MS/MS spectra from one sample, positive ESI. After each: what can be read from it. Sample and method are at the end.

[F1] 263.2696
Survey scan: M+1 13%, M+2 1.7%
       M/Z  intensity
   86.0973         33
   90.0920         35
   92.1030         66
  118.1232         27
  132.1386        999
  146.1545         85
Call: Ion formula probably C14H35N2O2+. A better scan would help confirm this. Observed at 2.4 min. Energy setting: 30.
Peak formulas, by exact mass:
132.1386: C7H18NO+ loss of C7H17NO
146.1545: C8H20NO+ loss of C6H15NO

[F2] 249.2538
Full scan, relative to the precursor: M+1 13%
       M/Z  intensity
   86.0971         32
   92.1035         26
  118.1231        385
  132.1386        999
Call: Fragments with one fitting formula: 132.1386 C7H18NO+, 118.1231 C6H16NO+. Observed at 2.4 min. Energy setting: 30.

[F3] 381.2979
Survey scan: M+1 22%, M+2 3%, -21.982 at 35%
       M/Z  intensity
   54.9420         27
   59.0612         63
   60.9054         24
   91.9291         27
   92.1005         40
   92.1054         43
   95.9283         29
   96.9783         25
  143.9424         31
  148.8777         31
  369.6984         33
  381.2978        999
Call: The ion is C21H42NaO4+. Another ion of the same compound would help confirm this. Observed at 2.4 min. Energy setting: 30.

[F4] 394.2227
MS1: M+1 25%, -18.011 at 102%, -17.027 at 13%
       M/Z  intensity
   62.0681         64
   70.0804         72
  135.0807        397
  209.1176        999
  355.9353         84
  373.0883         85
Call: [M+NH4]+ of C21H28O6, probably Bisphenol A bis(2,3-dihydroxypropyl) ether, CC(C)(c1ccc(OCC(O)CO)cc1)c1ccc(OCC(O)CO)cc1. Likely class: Benzene and substituted derivatives. Observed at 2.4 min. Energy setting: 30.
Peak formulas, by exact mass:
135.0807: C9H11O+
209.1176: C12H17O3+ loss of C9H15NO3
Structure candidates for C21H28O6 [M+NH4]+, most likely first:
Bisphenol A bis(2,3-dihydroxypropyl) ether, CC(C)(c1ccc(OCC(O)CO)cc1)c1ccc(OCC(O)CO)cc1 86%
none of these 14%

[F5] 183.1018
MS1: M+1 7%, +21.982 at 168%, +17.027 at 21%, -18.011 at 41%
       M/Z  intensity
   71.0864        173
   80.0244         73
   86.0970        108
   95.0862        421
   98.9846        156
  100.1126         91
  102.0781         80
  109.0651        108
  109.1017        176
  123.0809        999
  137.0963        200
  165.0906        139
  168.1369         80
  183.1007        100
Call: Precursor loses CH2O2 to 137.0963, C2H4O2 to 123.0809, C2H2O3 to 109.1017. Fragments with one fitting formula: 109.1017 C8H13+, 95.0862 C7H11+, 71.0864 C5H11+. Observed at 2.4 min. Energy setting: 30.

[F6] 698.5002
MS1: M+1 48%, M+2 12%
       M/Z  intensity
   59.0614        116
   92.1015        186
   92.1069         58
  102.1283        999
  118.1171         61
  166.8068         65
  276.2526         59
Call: Fragments with one fitting formula: 102.1283 C6H16N+, 59.0614 C2H7N2+. Observed at 2.4 min. Energy setting: 30.

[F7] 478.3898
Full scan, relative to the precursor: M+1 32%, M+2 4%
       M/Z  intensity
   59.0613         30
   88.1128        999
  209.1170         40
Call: Ion formula probably C29H52NO4+. Likely class: Steroids and steroid derivatives. Observed at 2.4 min. Energy setting: 30.
Peak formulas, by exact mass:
88.1128: C5H14N+

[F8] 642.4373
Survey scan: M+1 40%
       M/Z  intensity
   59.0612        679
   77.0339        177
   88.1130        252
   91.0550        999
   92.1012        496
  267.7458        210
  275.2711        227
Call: The ion is C38H60NO7+. A better scan would help confirm this. Much of the strong signal is not assigned to this ion. Observed at 2.4 min. Energy setting: 30.

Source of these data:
Species: Homo sapiens
Instrument: Thermo Q Exactive Orbitrap
Sample: extract: methanol; method: positive ion mode, C18 reversed phase; material: melanoma cells; strain: A375; chromatography: Reversed phase; Phenomenex Kinetex C18 (30 x 2.1mm,1.7 um)
Study: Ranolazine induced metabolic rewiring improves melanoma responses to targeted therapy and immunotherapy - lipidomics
